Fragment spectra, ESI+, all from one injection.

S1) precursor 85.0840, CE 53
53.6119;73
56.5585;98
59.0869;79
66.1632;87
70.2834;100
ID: Best ion formula, uncertain: C5H10N+. The selected precursor is its M+1 isotope peak. Eluted at 1759 s.

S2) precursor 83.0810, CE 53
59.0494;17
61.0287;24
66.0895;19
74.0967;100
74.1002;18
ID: Unknown. The spectrum may be mixed. Eluted at 1765 s.

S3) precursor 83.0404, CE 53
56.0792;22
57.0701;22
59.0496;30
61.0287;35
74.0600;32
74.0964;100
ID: No confident match or formula. The spectrum may be mixed. Eluted at 1765 s.

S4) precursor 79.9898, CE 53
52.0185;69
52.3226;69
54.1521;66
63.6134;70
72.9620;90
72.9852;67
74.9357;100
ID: Reads as inorganic or metal-containing ion. Eluted at 1772 s.

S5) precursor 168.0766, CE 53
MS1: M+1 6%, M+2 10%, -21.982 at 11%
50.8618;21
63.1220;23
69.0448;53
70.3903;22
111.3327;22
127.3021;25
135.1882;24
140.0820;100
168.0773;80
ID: Composition C7H10N3O2+; not identified further. Eluted at 1797 s.
Peak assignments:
  168.0773 precursor
  140.0820 C6H10N3O+
  69.0448 C3H5N2+

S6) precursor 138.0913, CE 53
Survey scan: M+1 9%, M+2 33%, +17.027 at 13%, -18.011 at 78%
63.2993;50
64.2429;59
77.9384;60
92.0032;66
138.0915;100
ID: Composition C8H12NO+; not identified further. A better scan would help confirm this. Much of the strong signal is not assigned to this ion. Eluted at 1878 s.

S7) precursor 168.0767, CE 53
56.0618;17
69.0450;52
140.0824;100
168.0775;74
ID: C7H10N3O2+; most likely C7H9N3O2 as [M+H]+. No structure assigned. Eluted at 1888 s.
Possible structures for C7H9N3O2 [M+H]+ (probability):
  Cc1c(O)nc2n(c1=O)CCN2: 0.06
  1-(4,5-dihydroimidazol-1-yl)pyrrolidine-2,5-dione, O=C1CCC(=O)N1N1C=NCC1: 0.04
  6-amino-3-methyl-1,5-dihydropyrrolo[2,3-b][1,4]oxazin-2-one, CC1Oc2[nH]c(N)cc2NC1=O: 0.03
  something else: 0.87
Peak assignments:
  168.0775 precursor
  140.0824 C6H10N3O+
  69.0450 C3H5N2+

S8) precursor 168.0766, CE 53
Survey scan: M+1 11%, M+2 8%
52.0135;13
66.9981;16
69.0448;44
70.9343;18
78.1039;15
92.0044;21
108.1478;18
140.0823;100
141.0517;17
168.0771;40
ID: Composition C7H10N3O2+; not identified further. A better scan would help confirm this. Eluted at 1933 s.
Peak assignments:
  168.0771 precursor
  140.0823 C6H10N3O+
  69.0448 C3H5N2+

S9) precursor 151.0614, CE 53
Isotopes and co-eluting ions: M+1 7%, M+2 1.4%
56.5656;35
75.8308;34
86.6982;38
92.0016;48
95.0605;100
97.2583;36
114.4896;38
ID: Composition C6H7N4O+; not identified further. Much of the strong signal is not assigned to this ion. Eluted at 1943 s.

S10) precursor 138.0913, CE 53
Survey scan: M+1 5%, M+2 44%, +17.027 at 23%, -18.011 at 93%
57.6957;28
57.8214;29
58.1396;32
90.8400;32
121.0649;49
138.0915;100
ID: Composition C8H12NO+; not identified further. A better scan would help confirm this. Eluted at 1946 s.

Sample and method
Acquired on: Thermo Q Exactive Orbitrap
Study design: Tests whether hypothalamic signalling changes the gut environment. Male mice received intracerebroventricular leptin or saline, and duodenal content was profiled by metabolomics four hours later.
Run type: pooled QC
Sample: material: Duodenum; treatment group: Quality Control; chromatography: HILIC; Merck SeQuant ZIC-HILIC (150 x 2.1 mm, 5 µm); sample source: Quality Control
Project: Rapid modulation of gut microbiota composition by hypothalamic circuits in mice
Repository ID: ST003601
